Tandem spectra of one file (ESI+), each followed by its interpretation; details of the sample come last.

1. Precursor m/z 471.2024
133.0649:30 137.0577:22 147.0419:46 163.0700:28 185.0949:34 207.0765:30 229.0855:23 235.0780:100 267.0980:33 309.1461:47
Ion formula probably C26H31O8+. A better scan would help confirm this. Much of the strong signal is not assigned to this ion. It comes off at 4.0 min.

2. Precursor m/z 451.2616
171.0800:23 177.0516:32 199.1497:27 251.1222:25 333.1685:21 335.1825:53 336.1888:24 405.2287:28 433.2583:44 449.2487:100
Not annotated. It comes off at 3.9 min.

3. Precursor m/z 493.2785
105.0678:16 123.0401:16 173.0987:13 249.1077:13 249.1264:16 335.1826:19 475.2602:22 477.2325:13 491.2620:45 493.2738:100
Unknown. It comes off at 3.9 min.

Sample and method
Source given for the study: Homo sapiens
MS platform: maXis
Study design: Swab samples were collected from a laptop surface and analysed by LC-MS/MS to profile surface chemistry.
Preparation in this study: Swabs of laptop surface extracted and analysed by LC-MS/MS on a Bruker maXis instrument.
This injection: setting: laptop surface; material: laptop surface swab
Data set: laptop v3
